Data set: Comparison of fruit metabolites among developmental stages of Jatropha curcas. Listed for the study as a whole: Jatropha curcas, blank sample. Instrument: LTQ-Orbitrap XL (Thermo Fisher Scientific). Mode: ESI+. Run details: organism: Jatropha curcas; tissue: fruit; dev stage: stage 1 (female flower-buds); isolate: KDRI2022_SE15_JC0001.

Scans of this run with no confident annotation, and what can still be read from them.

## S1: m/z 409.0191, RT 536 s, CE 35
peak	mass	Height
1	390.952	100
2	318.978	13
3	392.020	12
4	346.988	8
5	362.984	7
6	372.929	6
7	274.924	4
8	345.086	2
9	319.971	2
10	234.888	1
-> Likely inorganic or metal-containing ion. A better scan would help confirm this.

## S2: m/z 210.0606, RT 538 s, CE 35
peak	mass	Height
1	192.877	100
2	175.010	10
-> Likely inorganic or metal-containing ion. A better scan would help confirm this.

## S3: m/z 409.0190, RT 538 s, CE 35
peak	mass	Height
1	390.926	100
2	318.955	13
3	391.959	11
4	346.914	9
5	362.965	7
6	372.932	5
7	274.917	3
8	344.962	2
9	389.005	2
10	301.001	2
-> Likely inorganic or metal-containing ion. A better scan would help confirm this.

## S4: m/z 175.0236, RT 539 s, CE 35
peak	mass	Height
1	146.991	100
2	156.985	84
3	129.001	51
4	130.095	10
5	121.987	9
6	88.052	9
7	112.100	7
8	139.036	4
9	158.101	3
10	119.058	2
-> Likely inorganic or metal-containing ion. A better scan would help confirm this.

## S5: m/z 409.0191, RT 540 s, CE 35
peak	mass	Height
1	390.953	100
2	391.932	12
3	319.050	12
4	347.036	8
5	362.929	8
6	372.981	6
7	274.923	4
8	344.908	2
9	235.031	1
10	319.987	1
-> Likely inorganic or metal-containing ion. A better scan would help confirm this.

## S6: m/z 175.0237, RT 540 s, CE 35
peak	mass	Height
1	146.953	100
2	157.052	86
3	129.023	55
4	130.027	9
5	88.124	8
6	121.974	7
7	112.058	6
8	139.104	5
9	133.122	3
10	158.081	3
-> Likely inorganic or metal-containing ion. A better scan would help confirm this.

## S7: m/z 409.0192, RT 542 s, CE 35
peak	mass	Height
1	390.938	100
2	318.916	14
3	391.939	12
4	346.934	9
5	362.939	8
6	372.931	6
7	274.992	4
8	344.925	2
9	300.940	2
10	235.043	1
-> Likely inorganic or metal-containing ion. A better scan would help confirm this.

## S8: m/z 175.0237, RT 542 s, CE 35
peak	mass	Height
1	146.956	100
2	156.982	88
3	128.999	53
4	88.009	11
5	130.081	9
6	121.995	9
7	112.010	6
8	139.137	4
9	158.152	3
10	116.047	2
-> Likely inorganic or metal-containing ion. A better scan would help confirm this.

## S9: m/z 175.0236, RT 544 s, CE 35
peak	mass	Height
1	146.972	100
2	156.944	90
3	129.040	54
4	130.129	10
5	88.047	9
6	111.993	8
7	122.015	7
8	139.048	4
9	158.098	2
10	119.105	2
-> Likely inorganic or metal-containing ion. A better scan would help confirm this.

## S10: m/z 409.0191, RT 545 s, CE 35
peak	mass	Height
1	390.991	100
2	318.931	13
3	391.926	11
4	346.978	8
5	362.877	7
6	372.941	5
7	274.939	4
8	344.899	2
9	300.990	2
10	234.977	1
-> Likely inorganic or metal-containing ion. A better scan would help confirm this.

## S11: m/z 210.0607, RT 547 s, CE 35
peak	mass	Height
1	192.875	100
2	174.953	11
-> Likely inorganic or metal-containing ion. A better scan would help confirm this.

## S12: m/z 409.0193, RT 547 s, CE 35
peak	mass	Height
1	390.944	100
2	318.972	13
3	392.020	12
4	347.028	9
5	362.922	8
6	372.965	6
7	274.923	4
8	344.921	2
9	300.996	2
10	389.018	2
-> Likely inorganic or metal-containing ion.

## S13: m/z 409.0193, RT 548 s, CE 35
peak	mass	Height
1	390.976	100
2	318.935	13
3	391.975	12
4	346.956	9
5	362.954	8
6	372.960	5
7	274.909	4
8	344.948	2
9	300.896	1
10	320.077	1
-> Likely inorganic or metal-containing ion. A better scan would help confirm this.

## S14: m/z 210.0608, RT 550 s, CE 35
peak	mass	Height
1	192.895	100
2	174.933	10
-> Likely inorganic or metal-containing ion. A better scan would help confirm this.

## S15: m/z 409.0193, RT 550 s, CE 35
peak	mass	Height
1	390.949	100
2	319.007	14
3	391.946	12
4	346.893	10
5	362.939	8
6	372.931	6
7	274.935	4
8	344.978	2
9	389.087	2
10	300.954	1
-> Likely inorganic or metal-containing ion.

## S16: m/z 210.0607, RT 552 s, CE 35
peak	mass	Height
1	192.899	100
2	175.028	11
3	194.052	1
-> Likely inorganic or metal-containing ion. A better scan would help confirm this.

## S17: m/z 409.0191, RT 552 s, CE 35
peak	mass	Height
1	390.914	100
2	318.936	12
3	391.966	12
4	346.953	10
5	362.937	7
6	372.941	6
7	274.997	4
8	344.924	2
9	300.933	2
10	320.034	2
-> Likely inorganic or metal-containing ion. A better scan would help confirm this.

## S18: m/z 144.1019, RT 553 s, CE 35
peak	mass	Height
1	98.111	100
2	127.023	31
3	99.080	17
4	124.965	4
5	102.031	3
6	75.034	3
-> Tentative composition C7H14NO2+. Some main peaks are unassigned, so the spectrum may be mixed.

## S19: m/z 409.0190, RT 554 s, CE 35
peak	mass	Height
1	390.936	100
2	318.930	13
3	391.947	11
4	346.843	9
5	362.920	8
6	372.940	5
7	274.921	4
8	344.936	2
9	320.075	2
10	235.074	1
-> Likely inorganic or metal-containing ion.

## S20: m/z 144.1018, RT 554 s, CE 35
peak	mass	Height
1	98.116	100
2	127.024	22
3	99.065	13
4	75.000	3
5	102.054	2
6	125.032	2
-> Tentative composition C7H14NO2+. Some main peaks are unassigned, so the spectrum may be mixed.

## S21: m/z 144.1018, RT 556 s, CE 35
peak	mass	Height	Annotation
1	98.060	100	C5H8NO+ loss of C2H6O
2	127.005	20
3	99.077	14
4	102.109	2
5	125.123	2
6	75.068	2
-> Tentative composition C7H14NO2+.

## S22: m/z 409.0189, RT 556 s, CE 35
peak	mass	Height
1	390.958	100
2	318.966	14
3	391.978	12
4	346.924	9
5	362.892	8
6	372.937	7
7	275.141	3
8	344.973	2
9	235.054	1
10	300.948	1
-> Likely inorganic or metal-containing ion. A better scan would help confirm this.

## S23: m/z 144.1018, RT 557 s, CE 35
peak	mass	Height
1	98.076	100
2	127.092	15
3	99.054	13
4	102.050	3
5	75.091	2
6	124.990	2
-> Tentative composition C7H14NO2+. Some main peaks are unassigned, so the spectrum may be mixed.

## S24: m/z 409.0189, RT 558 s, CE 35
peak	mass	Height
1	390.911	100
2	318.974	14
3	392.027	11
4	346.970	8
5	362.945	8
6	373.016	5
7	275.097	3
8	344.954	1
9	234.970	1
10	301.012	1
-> Likely inorganic or metal-containing ion. A better scan would help confirm this.

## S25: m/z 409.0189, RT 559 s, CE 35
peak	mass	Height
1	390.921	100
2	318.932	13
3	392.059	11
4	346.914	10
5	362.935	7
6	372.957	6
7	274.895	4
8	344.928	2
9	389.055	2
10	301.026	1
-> Likely inorganic or metal-containing ion. A better scan would help confirm this.

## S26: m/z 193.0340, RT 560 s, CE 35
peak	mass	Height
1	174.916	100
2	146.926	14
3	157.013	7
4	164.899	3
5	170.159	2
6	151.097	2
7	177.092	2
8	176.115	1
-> Likely inorganic or metal-containing ion. A better scan would help confirm this.

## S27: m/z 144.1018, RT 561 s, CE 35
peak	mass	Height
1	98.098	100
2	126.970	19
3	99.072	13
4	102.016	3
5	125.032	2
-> Tentative composition C7H14NO2+.

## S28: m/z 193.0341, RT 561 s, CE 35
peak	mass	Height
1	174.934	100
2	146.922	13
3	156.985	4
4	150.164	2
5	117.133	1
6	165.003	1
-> Likely inorganic or metal-containing ion.

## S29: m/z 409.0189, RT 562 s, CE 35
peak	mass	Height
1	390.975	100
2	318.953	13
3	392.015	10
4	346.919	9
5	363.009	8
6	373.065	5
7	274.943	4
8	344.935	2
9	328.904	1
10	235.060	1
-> Likely inorganic or metal-containing ion. A better scan would help confirm this.

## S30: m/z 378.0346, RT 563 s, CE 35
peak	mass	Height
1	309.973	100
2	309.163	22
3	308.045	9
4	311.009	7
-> Likely inorganic or metal-containing ion. A better scan would help confirm this.

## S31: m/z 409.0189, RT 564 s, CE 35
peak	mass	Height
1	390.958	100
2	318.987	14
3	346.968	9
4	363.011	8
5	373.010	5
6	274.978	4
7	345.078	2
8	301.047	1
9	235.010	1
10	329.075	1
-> Likely inorganic or metal-containing ion. A better scan would help confirm this.

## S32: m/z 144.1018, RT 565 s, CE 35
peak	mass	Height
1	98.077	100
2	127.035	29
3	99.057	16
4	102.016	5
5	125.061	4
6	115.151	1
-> Tentative composition C7H14NO2+. Some main peaks are unassigned, so the spectrum may be mixed.

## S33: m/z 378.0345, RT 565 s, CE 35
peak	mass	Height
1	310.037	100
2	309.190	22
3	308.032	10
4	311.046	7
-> Likely inorganic or metal-containing ion. A better scan would help confirm this.

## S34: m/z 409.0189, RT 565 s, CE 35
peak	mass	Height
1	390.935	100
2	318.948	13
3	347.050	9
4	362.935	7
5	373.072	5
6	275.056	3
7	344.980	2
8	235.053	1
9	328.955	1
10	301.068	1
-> Likely inorganic or metal-containing ion. A better scan would help confirm this.
